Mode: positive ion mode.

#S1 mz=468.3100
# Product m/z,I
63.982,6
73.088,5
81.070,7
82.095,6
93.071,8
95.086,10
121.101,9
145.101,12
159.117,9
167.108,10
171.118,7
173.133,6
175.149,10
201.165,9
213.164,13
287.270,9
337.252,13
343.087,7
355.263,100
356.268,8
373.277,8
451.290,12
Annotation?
Best ion formula, uncertain: C29H42NO4+. Another ion of the same compound would help confirm this. (p = 0.67). Eluted at 4.1 min.

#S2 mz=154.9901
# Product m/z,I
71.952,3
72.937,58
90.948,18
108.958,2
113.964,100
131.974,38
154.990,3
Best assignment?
Likely inorganic or metal-containing ion. (p = 0.80). Eluted at 3.9 min.

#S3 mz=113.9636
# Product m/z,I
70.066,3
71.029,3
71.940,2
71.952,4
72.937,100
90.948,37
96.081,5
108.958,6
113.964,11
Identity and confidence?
Probably not a sample metabolite as such: iron adduct ion, FeC2H4NO+. (p = 0.97). Eluted at 4.2 min.

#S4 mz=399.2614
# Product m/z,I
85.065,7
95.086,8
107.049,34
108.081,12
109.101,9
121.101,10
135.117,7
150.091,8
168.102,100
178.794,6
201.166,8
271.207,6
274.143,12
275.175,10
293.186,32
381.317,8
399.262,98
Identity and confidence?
Best ion formula, uncertain: C22H36N2NaO3+. Another ion of the same compound would help confirm this. (p = 0.63). Eluted at 4.3 min.

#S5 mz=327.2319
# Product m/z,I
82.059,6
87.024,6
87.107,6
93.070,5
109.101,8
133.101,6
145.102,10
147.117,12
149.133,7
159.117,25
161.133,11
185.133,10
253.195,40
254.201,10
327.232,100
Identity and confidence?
Peaks explained: 253.195 C19H25+, 185.133 C14H17+, 161.133 C12H17+, 159.117 C12H15+, 147.117 C11H15+, 145.102 C11H13+. Best ion formula, uncertain: C22H31O2+. (p = 0.86). Eluted at 4.3 min.

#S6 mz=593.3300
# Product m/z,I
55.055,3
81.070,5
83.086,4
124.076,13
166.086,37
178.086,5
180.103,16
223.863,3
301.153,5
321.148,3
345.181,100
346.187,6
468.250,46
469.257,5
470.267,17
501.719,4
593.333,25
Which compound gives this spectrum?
Tentatively Urobilinogen, CCC1=C(C)C(Cc2[nH]c(Cc3[nH]c(CC4NC(=O)C(C)=C4CC)c(C)c3CCC(=O)O)c(CCC(=O)O)c2C)NC1=O (C33H44N4O6, [M+H]+). Class: Tetrapyrroles and derivatives. (p = 0.53). Eluted at 3.8 min.
Candidates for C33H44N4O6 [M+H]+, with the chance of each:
Urobilinogen, CCC1=C(C)C(Cc2[nH]c(Cc3[nH]c(CC4NC(=O)C(C)=C4CC)c(C)c3CCC(=O)O)c(CCC(=O)O)c2C)NC1=O, p=53%
something else, p=47%

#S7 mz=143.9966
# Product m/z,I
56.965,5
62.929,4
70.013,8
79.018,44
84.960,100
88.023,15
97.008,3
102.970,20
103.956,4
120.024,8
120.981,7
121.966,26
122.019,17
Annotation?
Likely inorganic or metal-containing ion. This scan alone may not settle the call. (p = 0.78). Eluted at 4.1 min.

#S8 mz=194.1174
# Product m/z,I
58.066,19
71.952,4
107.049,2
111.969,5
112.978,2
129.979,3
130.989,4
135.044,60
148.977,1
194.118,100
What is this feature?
Fragment formulas: 135.044 C8H7O2+, 107.049 C7H7O+, 58.066 C3H8N+. Tentatively (4-carboxyphenyl)methyl-trimethylazanium, C[N+](C)(C)Cc1ccc(C(=O)O)cc1 or a related isomer (C11H16NO2, [M]+). (p = 0.52). Eluted at 4.1 min.
Candidates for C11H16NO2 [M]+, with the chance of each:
(4-carboxyphenyl)methyl-trimethylazanium, C[N+](C)(C)Cc1ccc(C(=O)O)cc1, p=48%
(3-carboxyphenyl)methyl-trimethylazanium, C[N+](C)(C)Cc1cccc(C(=O)O)c1, p=6%
something else, p=46%

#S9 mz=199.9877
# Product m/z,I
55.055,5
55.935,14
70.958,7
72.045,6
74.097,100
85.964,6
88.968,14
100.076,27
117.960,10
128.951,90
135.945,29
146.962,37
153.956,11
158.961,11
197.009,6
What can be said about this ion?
Likely inorganic or metal-containing ion. (p = 0.80). Eluted at 4.2 min.

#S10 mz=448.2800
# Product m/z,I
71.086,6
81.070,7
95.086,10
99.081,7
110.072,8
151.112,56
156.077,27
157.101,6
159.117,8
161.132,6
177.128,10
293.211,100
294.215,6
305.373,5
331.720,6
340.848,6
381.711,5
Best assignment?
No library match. Tentative formulas, best first: C24H38N3O5+ (84% of fragment height). Top candidate: [M+H]+ of C24H37N3O5. Low-mass fragments fit 159.117 C12H15+, 156.077 C6H10N3O2+, 151.112 C10H15O+, 95.086 C7H11+, 81.070 C6H9+. Eluted at 4.2 min.

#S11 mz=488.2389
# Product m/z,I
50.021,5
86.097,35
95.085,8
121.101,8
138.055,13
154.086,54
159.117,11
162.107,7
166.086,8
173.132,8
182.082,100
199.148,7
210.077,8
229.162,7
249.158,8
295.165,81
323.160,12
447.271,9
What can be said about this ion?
Peaks explained: 295.165 C15H23N2O4+, 182.082 C9H12NO3+. Best ion formula, uncertain: C25H34N3O7+. (p = 0.54). Eluted at 4.2 min.

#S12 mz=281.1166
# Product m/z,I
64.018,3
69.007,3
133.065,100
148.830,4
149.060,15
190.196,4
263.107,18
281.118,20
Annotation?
Composition C18H17O3+; not identified further. (p = 0.98). Eluted at 4.3 min.
Candidates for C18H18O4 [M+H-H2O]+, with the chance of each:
Enterolactone, O=C1OCC(Cc2cccc(O)c2)C1Cc1cccc(O)c1, p=30%
something else, p=70%

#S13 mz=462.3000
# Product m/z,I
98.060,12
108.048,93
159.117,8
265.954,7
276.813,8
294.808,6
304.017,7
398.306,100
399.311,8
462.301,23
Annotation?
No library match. No confident formula. Low-mass fragments fit 159.117 C12H15+, 98.060 C5H8NO+. Eluted at 4.0 min.

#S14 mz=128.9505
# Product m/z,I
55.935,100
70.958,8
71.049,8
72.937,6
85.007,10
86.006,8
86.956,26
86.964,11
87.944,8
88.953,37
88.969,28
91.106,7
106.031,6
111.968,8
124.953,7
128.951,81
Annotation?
Likely inorganic or metal-containing ion. (p = 0.80). Eluted at 3.9 min.

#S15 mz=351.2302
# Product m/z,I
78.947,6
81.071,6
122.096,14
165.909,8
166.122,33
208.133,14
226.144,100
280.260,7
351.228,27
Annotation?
Main product ions: 226.144 C12H20NO3+, 166.122 C10H16NO+. Best ion formula, uncertain: C19H31N2O4+. (p = 0.78). Eluted at 3.8 min.

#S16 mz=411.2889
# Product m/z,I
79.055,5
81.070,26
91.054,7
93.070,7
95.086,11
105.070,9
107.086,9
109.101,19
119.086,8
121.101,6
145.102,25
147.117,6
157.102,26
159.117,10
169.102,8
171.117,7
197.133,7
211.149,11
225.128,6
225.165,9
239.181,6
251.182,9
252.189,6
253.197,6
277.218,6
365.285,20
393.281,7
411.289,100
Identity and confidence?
C27H39O3+; most likely C27H42O5 as [M+H-2H2O]+. No structure assigned. Class: Steroids and steroid derivatives. (p = 0.76). Eluted at 4.3 min.

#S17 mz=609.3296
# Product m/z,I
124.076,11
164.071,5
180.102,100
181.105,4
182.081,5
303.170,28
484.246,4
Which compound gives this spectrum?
C33H45N4O7+; most likely C33H44N4O7 as [M+H]+. No structure assigned. (p = 0.87). Eluted at 4.2 min.
Candidates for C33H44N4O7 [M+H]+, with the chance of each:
CCC1=C(C)C(Cc2[nH]c(Cc3[nH]c(CC4NC(=O)C(C)=C4CCO)c(C)c3CCC(=O)O)c(CCC(=O)O)c2C)NC1=O, p=30%
CC=C1C(=O)NC(Cc2[nH]c(Cc3[nH]c(=CC4NC(=O)C(C)C4CC)c(=CO)c3CCC(=O)O)c(CCC(=O)O)c2C)C1C, p=4%
CCC1C(=O)NC(Cc2[nH]c(Cc3[nH]c(C=C4NC(=O)C(C)C4CC)c(C)c3CCC(=O)O)c(CCC(=O)O)c2C)C1=CO, p=4%
something else, p=62%

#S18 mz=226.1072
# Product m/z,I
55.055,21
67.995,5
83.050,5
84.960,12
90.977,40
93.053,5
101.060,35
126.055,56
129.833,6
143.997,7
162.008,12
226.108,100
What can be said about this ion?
Best ion formula, uncertain: C11H16NO4+. This spectrum alone may not be enough to confirm it. (p = 0.84). Eluted at 4.3 min.
Candidates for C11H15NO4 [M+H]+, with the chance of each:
5-(3-hydroxy-2-methyl-4-oxo-1-pyridinyl)pentanoic acid, Cc1c(O)c(=O)ccn1CCCCC(=O)O, p=12%
Cc1cc(O)cc(=O)n1CCCCC(=O)O (in silico), p=4%
something else, p=84%

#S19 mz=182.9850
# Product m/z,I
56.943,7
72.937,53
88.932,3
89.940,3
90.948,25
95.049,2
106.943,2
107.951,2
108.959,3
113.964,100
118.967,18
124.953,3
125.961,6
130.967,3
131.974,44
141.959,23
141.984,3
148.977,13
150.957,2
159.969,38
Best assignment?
Likely inorganic or metal-containing ion. (p = 0.80). Eluted at 4.2 min.

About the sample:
Species: Rattus norvegicus
Instrument: Q Exactive
Preparation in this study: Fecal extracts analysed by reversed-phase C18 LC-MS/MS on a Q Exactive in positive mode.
Material: feces
Treatment: prebiotic diet
Dataset: ONR Primary - Rat - fecal
Tags: ONR, Stool, metabolomics, sleep, GNPS
